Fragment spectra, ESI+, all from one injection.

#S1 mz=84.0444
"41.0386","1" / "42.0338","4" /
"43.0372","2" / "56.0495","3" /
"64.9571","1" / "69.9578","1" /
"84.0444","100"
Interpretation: The ion is C4H6NO+. This scan alone may not settle the call. Estimated probability 0.98. Retention 8 s. CE 30.
Peaks: 84.0444 precursor; 56.0495 C3H6N+ (CO lost); 42.0338 C2H4N+ (C2H2O lost); 41.0386 C3H5+ (HNCO lost)

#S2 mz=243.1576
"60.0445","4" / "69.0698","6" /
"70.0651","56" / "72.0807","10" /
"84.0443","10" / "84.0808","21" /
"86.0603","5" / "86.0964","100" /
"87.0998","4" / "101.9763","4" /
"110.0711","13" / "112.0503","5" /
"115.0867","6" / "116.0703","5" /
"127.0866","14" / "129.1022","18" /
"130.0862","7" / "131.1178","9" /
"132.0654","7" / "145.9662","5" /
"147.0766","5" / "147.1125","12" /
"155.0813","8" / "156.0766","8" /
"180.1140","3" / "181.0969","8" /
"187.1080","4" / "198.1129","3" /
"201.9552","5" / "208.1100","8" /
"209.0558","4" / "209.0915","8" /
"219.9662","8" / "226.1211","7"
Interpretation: Low-mass fragments fit 156.0766 C6H10N3O2+, 112.0503 C4H6N3O+, 110.0711 C5H8N3+, 86.0964 C5H12N+, 84.0808 C5H10N+, 72.0807 C4H10N+, 70.0651 C4H8N+, 69.0698 C5H9+. Possible markers: 86.0964 (leucine or isoleucine immonium), 84.0808 (lysine or pipecolate immonium), 70.0651 (proline immonium). Retention 44 s. CE 30.

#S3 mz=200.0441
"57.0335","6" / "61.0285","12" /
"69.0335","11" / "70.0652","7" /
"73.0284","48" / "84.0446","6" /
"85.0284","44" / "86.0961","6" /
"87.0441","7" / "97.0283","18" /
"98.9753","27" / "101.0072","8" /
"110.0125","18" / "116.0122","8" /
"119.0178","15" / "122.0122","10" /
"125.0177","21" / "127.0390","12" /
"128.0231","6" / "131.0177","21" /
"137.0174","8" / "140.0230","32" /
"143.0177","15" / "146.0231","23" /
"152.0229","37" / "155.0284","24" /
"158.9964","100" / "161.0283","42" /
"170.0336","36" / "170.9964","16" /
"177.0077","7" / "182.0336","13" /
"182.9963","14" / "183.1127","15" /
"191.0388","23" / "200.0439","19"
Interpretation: Likely multiply charged ion. This ion alone may not settle the call. Estimated probability 0.90. Retention 44 s. CE 30.

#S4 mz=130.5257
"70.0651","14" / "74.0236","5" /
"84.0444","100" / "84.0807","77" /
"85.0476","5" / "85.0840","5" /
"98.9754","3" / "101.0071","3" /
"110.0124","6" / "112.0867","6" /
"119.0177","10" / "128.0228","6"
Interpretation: Unknown. The spectrum may be mixed. Retention 45 s. CE 30.

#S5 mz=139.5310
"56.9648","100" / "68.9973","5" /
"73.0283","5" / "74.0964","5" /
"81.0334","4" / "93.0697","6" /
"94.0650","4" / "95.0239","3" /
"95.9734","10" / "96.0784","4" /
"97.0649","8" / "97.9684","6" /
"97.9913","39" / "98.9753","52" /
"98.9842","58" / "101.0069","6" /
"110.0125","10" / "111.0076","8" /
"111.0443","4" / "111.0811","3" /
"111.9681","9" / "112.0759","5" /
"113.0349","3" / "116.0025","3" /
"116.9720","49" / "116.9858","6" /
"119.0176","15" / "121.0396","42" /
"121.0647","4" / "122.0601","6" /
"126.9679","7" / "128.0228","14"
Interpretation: Not annotated. Retention 46 s. CE 30.

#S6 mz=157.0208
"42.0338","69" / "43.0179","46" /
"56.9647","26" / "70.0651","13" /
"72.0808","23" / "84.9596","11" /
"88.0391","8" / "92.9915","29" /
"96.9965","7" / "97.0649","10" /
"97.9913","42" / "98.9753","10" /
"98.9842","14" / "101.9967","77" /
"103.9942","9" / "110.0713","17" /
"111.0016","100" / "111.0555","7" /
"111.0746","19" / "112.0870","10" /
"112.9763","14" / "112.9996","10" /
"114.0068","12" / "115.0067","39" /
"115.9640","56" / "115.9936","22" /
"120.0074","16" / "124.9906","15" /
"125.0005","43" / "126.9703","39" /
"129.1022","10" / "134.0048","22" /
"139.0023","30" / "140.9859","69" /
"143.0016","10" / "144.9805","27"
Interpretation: Low-mass fragments fit 88.0391 C3H6NO2+. Retention 50 s. CE 30.

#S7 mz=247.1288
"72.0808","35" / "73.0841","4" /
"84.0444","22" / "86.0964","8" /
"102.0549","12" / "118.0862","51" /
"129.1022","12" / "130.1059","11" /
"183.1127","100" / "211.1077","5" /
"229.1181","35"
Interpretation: [M+H]+ of C10H18N2O5; a weak lead is H-glu-val-oh, CC(C)C(NC(=O)C(N)CCC(=O)O)C(=O)O or something close to it. Estimated probability 0.64. Retention 69 s. CE 30.
Peaks: 229.1181 C10H17N2O4+ (H2O lost); 211.1077 C10H15N2O3+ (2 H2O lost); 183.1127 C9H15N2O2+ (CH2O2 + H2O lost); 129.1022 C6H13N2O+; 118.0862 C5H12NO2+; 102.0549 C4H8NO2+; 86.0964 C5H12N+; 84.0444 C4H6NO+; 72.0808 C4H10N+
Possible structures for C10H18N2O5 [M+H]+ (probability): H-glu-val-oh, CC(C)C(NC(=O)C(N)CCC(=O)O)C(=O)O (0.64); gamma-glutamylvaline, CC(C)C(NC(=O)CCC(N)C(=O)O)C(=O)O (0.04); other (0.32)

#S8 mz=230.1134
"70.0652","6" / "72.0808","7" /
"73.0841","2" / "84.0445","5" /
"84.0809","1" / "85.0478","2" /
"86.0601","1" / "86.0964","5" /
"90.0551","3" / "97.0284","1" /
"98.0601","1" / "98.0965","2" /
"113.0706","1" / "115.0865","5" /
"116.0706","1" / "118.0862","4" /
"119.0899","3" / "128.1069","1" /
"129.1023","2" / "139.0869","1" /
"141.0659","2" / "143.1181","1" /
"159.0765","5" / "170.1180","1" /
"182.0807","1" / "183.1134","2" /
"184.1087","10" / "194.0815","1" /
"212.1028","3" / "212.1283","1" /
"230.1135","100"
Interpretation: Ion C9H16N3O4+, likely [M+H]+ of C9H15N3O4; structure open. Estimated probability 0.72. Retention 70 s. CE 30.
Peaks: 230.1135 precursor; 212.1028 C9H14N3O3+ (H2O lost); 184.1087 C8H14N3O2+ (CH2O2 lost); 159.0765 C6H11N2O3+ (C3H5NO lost); 143.1181 C7H15N2O+ (C2HNO3 lost); 141.0659 C6H9N2O2+ (C3H7NO2 lost); 139.0869 C7H11N2O+ (C2H5NO3 lost); 129.1023 C6H13N2O+; 128.1069 C7H14NO+; 118.0862 C5H12NO2+; 116.0706 C5H10NO2+; 115.0865 C5H11N2O+; 113.0706 C5H9N2O+; 98.0965 C6H12N+; 98.0601 C5H8NO+; 97.0284 C5H5O2+; 90.0551 C3H8NO2+; 86.0964 C5H12N+; 86.0601 C4H8NO+; 84.0809 C5H10N+; 84.0445 C4H6NO+; 72.0808 C4H10N+; 70.0652 C4H8N+

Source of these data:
Species: Lacticaseibacillus casei
Acquired on: Thermo Orbitrap Exploris 120
This injection: method: positive ion mode, reversed phase; material: bacterial cells; medium: MRS; treatment: hydrogen peroxide oxidative stress; genotype: wild type; dose: 1.5 mM; time: 2 hours
Dataset: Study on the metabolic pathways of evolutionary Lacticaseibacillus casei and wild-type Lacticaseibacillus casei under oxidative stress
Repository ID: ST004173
